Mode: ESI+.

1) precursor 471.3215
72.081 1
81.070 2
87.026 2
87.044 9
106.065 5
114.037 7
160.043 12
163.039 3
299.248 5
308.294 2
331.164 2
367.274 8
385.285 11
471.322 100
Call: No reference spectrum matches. No formula scored well. Small ions: 106.065 C7H8N+, 87.044 C4H7O2+, 81.070 C6H9+, 72.081 C4H10N+. It comes off at 10.0 min.

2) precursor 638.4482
81.034 7 C5H5O+
83.086 7 C6H11+
85.029 17 C4H5O2+
97.029 31 C5H5O2+
97.101 9 C7H13+
144.066 11 C6H10NO3+
170.081 8 C8H12NO3+
296.331 42 C20H42N+
338.342 24 C22H44NO+
422.363 19
440.374 100 C26H50NO4+
458.384 61 C26H52NO5+
620.438 67 C32H62NO10+
638.448 33 precursor
Call: Ion formula probably C32H64NO11+. Confidence 0.55. It comes off at 10.2 min.

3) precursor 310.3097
70.065 12 C4H8N+
79.054 5 C6H7+
81.070 26 C6H9+
83.086 12 C6H11+
93.070 8 C7H9+
95.086 24 C7H11+
97.101 10 C7H13+
107.086 7 C8H11+
109.101 16 C8H13+
123.117 8 C9H15+
135.117 6 C10H15+
222.222 7 C15H28N+
292.299 100 C20H38N+
310.310 67 precursor
Call: Ion formula C20H40NO+; adduct and structure open. Confidence 0.99. It comes off at 10.3 min.
Chance of each structure for C20H39NO [M+H]+: 2-aminoicos-11-en-3-one, CCCCCCCCC=CCCCCCCCC(=O)C(C)N, p=0.16; not listed, p=0.84

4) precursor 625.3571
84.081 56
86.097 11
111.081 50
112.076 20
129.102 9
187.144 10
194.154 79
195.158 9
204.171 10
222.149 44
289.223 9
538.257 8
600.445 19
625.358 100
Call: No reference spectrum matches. No formula scored well. Small ions: 129.102 C6H13N2O+, 112.076 C6H10NO+, 111.081 C7H11O+, 86.097 C5H12N+, 84.081 C5H10N+. Often a marker: 84.081 (lysine or pipecolate immonium); isomers are possible. It comes off at 10.3 min.

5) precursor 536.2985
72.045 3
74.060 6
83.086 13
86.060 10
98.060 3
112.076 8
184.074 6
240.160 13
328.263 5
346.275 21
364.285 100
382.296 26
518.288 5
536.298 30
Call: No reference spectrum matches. Candidate ion formulas, none certain: C25H47NO9P+ (score 0.80, explains 97%); C30H43NNaO6+ (score 0.10, explains 97%). The first would be C25H46NO9P as [M+H]+. Assuming C25H47NO9P+: peaks explained: 518.288 C25H45NO8P+, 382.296 C22H40NO4+, 364.285 C22H38NO3+, 346.275 C22H36NO2+, 328.263 C22H34NO+, 240.160 C13H22NO3+, 184.074 C5H15NO4P+, 112.076 C6H10NO+, 86.060 C4H8NO+, 83.086 C6H11+, 74.060 C3H8NO+. It comes off at 10.3 min.

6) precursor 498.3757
143.032 22 C4H8NaO4+
194.079 3
336.324 17 C20H43NNaO+
378.335 61 C22H45NNaO2+
408.346 5
462.356 16
498.377 100 precursor
Call: Likely formula C26H53NO6 ([M+Na]+, ion C26H53NNaO6+). This ion alone may not settle the call. Confidence 0.88. It comes off at 10.5 min.

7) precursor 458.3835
83.086 9 C6H11+
86.060 12 C4H8NO+
87.027 10
97.029 26 C5H5O2+
97.101 10 C7H13+
106.065 50 C7H8N+
114.037 58
160.043 87
170.081 9 C8H12NO3+
296.331 35 C20H42N+
338.342 41 C22H44NO+
422.364 17 C26H48NO3+
440.374 83 C26H50NO4+
458.385 100 precursor
Call: Ion formula C26H52NO5+; adduct and structure open. Confidence 0.99. It comes off at 10.6 min.

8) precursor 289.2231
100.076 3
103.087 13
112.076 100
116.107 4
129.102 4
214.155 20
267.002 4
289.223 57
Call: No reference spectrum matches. Candidate ion formulas, none certain: C13H29N4O3+ (score 0.55, explains 77%). The first would be C13H28N4O3 as [M+H]+. Assuming C13H29N4O3+: main product ions: 214.155 C10H20N3O2+, 116.107 C6H14NO+, 112.076 C6H10NO+, 103.087 C4H11N2O+. It comes off at 10.6 min.

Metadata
Species: Penicillium
Instrument: Q Exactive
Study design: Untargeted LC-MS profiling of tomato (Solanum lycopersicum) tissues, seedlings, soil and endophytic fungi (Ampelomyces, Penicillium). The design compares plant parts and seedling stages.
This injection: material: fungal Mycelia; time: 1 week; extract: methanol-water (1:1); method: Scherzo column, positive ESI, Q Exactive
Project: Tomato Endophyte Positive Mode
MassIVE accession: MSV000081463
